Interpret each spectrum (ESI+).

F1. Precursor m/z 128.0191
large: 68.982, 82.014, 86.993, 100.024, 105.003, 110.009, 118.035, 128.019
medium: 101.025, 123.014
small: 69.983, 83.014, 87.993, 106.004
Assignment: Probably not a sample metabolite as such: magnesium adduct ion, MgC3H6NO3+. Eluted at 0.2 min.

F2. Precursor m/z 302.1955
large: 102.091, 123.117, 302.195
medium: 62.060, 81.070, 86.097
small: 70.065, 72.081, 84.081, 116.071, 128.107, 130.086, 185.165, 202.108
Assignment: Tentatively CC1(C)CC(OC(=O)CCC(=O)O)CC(C)(C)N1CCO (C15H27NO5, [M+H]+). Eluted at 0.6 min.
Ranked candidates for C15H27NO5 [M+H]+: CC1(C)CC(OC(=O)CCC(=O)O)CC(C)(C)N1CCO 0.64; CC1(C)CC(O)CC(C)(C)N1CCOC(=O)CCC(=O)O 0.05; CCON1C(C)(C)CC(OC(=O)CCC(=O)O)CC1(C)C 0.04; CC(O)N1C(C)(C)CC(OC(=O)CCC(=O)O)CC1(C)C 0.03; something else 0.24
Assigned peaks: 62.060: C2H8NO+; 81.070: C6H9+; 86.097: C5H12N+; 102.091: C5H12NO+; 123.117: C9H15+; 302.195: precursor

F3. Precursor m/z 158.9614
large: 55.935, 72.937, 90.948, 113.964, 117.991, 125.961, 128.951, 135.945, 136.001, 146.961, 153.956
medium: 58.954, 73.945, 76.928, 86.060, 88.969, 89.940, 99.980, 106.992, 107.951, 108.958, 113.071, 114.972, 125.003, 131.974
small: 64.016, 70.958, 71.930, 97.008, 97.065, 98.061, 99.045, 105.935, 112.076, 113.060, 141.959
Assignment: Reads as inorganic or metal-containing ion. Eluted at 0.7 min.

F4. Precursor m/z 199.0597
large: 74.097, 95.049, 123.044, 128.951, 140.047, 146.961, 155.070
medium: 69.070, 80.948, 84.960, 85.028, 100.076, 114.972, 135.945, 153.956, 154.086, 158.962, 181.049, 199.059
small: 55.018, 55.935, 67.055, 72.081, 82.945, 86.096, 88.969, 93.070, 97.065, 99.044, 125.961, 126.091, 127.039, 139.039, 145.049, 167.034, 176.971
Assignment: Likely formula C9H10O5 ([M+H]+, ion C9H11O5+). This scan alone may not settle the call. Eluted at 0.8 min.
Ranked candidates for C9H10O5 [M+H]+: Syringic acid, COc1cc(C(=O)O)cc(OC)c1O 0.30; 3-Hydroxy-4,5-dimethoxybenzoic acid, COc1cc(C(=O)O)cc(O)c1OC 0.17; something else 0.53
Assigned peaks: 69.070: C5H9+; 85.028: C4H5O2+; 95.049: C6H7O+; 123.044: C7H7O2+ (C2H4O3 lost); 140.047: C7H8O3+•; 155.070: C8H11O3+ (CO2 lost); 181.049: C9H9O4+ (H2O lost); 199.059: precursor

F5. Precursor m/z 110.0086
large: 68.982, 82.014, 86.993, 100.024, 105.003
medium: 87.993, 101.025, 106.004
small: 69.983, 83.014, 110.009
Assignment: Probably not a sample metabolite as such: magnesium adduct ion, MgC3H4NO2+. Eluted at 0.2 min.

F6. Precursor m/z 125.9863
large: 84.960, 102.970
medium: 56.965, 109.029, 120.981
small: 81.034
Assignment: Probably not a sample metabolite as such: calcium adduct ion, CaC3H4NO2+. Eluted at 0.6 min.

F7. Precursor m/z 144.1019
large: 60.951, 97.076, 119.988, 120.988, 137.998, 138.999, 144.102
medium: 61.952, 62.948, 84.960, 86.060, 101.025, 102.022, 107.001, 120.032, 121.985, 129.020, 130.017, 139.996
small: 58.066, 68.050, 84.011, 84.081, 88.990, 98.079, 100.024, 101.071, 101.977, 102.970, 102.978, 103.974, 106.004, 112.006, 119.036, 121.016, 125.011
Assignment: Tentative composition C7H14NO2+. Much of the strong signal is not assigned to this ion. Eluted at 0.3 min.

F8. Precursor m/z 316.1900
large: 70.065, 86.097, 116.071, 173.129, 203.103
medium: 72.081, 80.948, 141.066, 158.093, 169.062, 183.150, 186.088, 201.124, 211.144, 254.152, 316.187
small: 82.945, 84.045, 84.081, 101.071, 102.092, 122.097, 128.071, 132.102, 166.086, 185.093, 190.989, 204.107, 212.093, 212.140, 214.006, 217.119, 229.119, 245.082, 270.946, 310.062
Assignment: Fragments with one fitting formula: 116.071 C5H10NO2+, 86.097 C5H12N+, 72.081 C4H10N+, 70.065 C4H8N+. Formula: undetermined. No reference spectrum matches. Eluted at 0.7 min.

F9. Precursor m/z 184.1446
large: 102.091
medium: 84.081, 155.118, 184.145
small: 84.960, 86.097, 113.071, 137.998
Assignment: Likely formula C9H17N3O ([M+H]+, ion C9H18N3O+). Eluted at 0.6 min.
Assigned peaks: 84.081: C5H10N+; 86.097: C5H12N+ (C4H6N2O lost); 102.091: C5H12NO+ (C4H6N2 lost); 155.118: C8H15N2O+ (CH3N lost); 184.145: precursor

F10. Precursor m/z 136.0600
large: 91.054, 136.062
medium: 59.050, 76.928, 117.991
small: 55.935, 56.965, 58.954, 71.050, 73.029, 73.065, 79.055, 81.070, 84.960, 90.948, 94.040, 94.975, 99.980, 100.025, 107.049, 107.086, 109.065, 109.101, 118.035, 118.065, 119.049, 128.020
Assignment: Composition C4H10NO4+; not identified further. Possibly formed in the source. Eluted at 0.7 min.

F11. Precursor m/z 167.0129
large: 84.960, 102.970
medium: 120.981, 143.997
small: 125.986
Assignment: Reads as inorganic or metal-containing ion. Eluted at 0.8 min.

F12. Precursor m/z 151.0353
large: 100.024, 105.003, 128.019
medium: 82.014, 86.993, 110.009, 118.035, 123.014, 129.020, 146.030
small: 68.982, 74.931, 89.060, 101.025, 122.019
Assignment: Probably not a sample metabolite as such: magnesium adduct ion, MgC5H7N2O2+. Eluted at 0.7 min.

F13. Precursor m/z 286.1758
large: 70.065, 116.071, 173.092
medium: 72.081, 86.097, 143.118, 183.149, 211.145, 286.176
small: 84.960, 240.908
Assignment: Tentatively Ile-Pro-Gly, CCC(C)C(N)C(=O)N1CCCC1C(=O)NCC(=O)O or a related isomer (C13H23N3O4, [M+H]+). Likely class: Carboxylic acids and derivatives. Eluted at 0.8 min.
Ranked candidates for C13H23N3O4 [M+H]+: Leu-Pro-Gly, CC(C)CC(N)C(=O)N1CCCC1C(=O)NCC(=O)O 0.30; Ile-Pro-Gly, CCC(C)C(N)C(=O)N1CCCC1C(=O)NCC(=O)O 0.10; something else 0.60
Assigned peaks: 70.065: C4H8N+; 72.081: C4H10N+; 86.097: C5H12N+; 116.071: C5H10NO2+; 143.118: C7H15N2O+; 173.092: C7H13N2O3+; 183.149: C10H19N2O+; 211.145: C11H19N2O2+ (C2H5NO2 lost); 286.176: precursor

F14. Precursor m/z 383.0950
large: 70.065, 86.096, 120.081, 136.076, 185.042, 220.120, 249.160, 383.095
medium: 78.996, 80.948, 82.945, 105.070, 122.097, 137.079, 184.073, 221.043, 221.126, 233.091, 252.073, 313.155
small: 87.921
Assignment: Neutral losses: C6H10O5 to 221.043. Fragments with one fitting formula: 122.097 C8H12N+, 120.081 C8H10N+, 105.070 C8H9+, 86.096 C5H12N+, 70.065 C4H8N+. Formula: undetermined. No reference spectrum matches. Eluted at 0.7 min.

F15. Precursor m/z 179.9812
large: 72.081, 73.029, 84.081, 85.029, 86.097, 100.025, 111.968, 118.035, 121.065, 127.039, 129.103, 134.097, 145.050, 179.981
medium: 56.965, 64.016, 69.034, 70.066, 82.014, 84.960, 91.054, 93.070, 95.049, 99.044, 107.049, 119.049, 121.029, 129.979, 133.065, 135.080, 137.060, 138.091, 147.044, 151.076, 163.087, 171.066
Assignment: Neutral losses: SO3 to 100.025. Formula: undetermined. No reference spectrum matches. Eluted at 0.7 min.

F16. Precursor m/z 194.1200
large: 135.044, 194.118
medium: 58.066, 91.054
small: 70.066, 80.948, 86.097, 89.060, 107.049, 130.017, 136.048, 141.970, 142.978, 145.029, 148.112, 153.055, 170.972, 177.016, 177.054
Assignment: Likely formula C11H15NO2 ([M+H]+, ion C11H16NO2+). Eluted at 0.6 min.
Ranked candidates for C11H15NO2 [M+H]+: Butyl 4-aminobenzoate, CCCCOC(=O)c1ccc(N)cc1 0.20; pentyl pyridine-4-carboxylate, CCCCCOC(=O)c1ccncc1 0.04; something else 0.76
Assigned peaks: 58.066: C3H8N+; 70.066: C4H8N+; 91.054: C7H7+; 107.049: C7H7O+ (C4H9NO lost); 135.044: C8H7O2+ (C3H9N lost); 194.118: precursor

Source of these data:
Source given for the study: environmental samples
MS platform: Q Exactive
Preparation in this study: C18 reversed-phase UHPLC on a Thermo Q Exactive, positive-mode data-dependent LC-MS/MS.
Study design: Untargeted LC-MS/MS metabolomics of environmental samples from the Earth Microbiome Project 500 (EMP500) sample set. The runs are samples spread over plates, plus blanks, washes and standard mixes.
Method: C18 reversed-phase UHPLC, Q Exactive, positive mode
Title: EMP 500 Metabolomics
Accession: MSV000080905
